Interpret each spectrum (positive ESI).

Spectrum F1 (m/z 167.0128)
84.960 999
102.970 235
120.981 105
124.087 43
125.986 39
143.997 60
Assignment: Reads as inorganic or metal-containing ion. RT = 6.2 min

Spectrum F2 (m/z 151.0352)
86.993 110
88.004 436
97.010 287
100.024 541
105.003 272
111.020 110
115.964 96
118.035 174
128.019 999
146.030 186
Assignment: Likely magnesium adduct ion: MgC5H7N2O2+. This scan alone may not settle the call. RT = 6.4 min

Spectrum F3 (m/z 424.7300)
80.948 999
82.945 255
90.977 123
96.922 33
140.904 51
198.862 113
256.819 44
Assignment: Reads as inorganic or metal-containing ion. RT = 6.4 min

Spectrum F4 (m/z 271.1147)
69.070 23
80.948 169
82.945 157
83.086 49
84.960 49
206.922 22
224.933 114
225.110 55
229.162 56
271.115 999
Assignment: Reads as inorganic or metal-containing ion. This scan alone may not settle the call. RT = 6.4 min

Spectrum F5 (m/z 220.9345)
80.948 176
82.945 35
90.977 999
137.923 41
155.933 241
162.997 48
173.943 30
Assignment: Reads as inorganic or metal-containing ion. RT = 6.4 min

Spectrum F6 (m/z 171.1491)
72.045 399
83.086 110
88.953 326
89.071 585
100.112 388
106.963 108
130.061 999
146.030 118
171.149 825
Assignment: C9H19N2O+; most likely C9H18N2O as [M+H]+. No structure assigned. RT = 6.2 min

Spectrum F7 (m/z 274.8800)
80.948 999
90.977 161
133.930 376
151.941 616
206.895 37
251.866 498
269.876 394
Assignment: Reads as inorganic or metal-containing ion. RT = 6.4 min

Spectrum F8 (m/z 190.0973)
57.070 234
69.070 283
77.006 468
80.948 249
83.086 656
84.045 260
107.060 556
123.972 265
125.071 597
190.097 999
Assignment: Best ion formula, uncertain: C10H12N3O+. This scan alone may not settle the call. RT = 6.4 min

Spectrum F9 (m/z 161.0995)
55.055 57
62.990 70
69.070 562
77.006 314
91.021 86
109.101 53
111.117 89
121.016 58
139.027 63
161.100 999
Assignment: C8H17OS+; most likely C8H16OS as [M+H]+. No structure assigned. RT = 6.3 min.
Possible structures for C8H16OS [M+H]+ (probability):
  1-sulfinyloctane, CCCCCCCC=S=O: 0.22
  3-butyl-1-oxido-2,3,4,5-tetrahydrothiophen-1-ium, CCCCC1CC[S+]([O-])C1: 0.04
  2,4,6-trimethylthiane 1-oxide, CC1CC(C)S(=O)C(C)C1: 0.04
  not listed: 0.70

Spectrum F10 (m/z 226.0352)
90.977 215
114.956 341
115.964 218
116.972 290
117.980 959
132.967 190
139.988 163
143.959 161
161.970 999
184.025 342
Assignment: Reads as inorganic or metal-containing ion. This scan alone may not settle the call. RT = 6.3 min

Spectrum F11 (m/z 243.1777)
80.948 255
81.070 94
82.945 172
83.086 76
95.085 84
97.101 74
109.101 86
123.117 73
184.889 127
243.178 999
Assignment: Fragments with one fitting formula: 109.101 C8H13+, 95.085 C7H11+, 81.070 C6H9+. Formula: undetermined. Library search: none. RT = 6.3 min

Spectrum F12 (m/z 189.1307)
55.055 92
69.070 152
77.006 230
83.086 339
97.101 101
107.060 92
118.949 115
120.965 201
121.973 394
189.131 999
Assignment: C10H21OS+; most likely C10H20OS as [M+H]+. No structure assigned. RT = 6.5 min.
Possible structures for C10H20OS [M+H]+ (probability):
  1-hydroxysulfanyldec-1-ene, CCCCCCCCC=CSO: 0.19
  not listed: 0.81

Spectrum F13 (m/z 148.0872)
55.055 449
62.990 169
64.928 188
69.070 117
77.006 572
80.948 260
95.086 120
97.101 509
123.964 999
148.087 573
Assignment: Best ion formula, uncertain: C8H10N3+. This scan alone may not settle the call. Much of the strong signal is not assigned to this ion. RT = 6.4 min

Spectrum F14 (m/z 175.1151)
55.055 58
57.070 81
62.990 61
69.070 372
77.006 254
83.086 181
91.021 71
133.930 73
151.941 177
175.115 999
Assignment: C9H19OS+; most likely C9H18OS as [M+H]+. No structure assigned. RT = 6.3 min

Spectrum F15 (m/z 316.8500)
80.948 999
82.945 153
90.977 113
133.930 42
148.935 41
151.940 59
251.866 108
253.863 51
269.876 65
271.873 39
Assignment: Reads as inorganic or metal-containing ion. RT = 6.3 min

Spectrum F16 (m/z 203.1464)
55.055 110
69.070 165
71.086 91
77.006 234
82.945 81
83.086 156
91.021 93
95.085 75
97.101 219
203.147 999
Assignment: C11H23OS+; most likely C11H22OS as [M+H]+. No structure assigned. RT = 6.2 min

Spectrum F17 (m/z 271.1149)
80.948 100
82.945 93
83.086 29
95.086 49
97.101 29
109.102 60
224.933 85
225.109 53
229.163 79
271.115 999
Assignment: Reads as inorganic or metal-containing ion. This scan alone may not settle the call. RT = 6.2 min

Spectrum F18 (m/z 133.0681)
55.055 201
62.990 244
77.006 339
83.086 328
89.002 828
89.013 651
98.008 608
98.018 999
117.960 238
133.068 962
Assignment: Losses from the precursor: C4H8 to 77.006. C6H13OS+; most likely C6H12OS as [M+H]+. No structure assigned. RT = 6.3 min

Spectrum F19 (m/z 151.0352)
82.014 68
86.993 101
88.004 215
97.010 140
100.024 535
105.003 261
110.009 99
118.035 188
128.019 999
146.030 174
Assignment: Likely magnesium adduct ion: MgC5H7N2O2+. RT = 6.3 min

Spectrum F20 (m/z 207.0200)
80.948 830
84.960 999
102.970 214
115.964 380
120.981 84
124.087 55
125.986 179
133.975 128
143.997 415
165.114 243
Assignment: Likely calcium adduct ion: CaC8H9NO3+. RT = 6.4 min

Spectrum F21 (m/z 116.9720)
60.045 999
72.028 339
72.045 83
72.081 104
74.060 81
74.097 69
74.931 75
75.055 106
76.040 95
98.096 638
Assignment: Formula: undetermined. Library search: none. RT = 6.3 min

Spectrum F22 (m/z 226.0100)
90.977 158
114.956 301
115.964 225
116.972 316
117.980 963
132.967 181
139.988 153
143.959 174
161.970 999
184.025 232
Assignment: Reads as inorganic or metal-containing ion. RT = 6.3 min

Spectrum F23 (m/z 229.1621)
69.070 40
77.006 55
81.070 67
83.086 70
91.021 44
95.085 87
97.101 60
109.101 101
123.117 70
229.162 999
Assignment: C13H25OS+; most likely C13H24OS as [M+H]+. No structure assigned. RT = 6.2 min

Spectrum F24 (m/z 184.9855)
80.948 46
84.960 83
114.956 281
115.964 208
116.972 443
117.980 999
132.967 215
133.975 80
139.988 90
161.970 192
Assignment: Reads as inorganic or metal-containing ion. RT = 6.2 min

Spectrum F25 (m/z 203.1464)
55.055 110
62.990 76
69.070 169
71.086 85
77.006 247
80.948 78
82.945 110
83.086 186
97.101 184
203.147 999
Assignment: C11H23OS+; most likely C11H22OS as [M+H]+. No structure assigned. RT = 6.5 min

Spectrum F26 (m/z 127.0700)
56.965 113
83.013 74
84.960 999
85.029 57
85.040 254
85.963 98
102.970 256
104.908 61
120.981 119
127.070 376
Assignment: Formula: undetermined. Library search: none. RT = 6.2 min

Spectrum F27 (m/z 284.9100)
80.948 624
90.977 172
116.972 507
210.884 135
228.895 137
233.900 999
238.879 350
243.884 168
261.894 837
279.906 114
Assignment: Reads as inorganic or metal-containing ion. RT = 6.3 min

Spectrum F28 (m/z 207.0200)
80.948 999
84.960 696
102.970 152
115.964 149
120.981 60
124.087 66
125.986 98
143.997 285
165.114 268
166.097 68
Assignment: Likely calcium adduct ion: CaC8H9NO3+. RT = 6.3 min

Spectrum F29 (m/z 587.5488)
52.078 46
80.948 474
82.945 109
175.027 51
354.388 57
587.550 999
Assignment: Reads as inorganic or metal-containing ion. RT = 6.4 min

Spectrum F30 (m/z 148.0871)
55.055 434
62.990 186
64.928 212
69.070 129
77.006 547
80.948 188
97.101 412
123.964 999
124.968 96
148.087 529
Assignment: Best ion formula, uncertain: C8H10N3+. This scan alone may not settle the call. Much of the strong signal is not assigned to this ion. RT = 6.2 min

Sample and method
Source given for the study: environmental samples
Instrument: Q Exactive
Preparation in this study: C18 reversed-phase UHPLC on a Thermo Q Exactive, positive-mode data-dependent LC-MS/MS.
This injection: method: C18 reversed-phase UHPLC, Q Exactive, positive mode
Project: EMP 500 Metabolomics
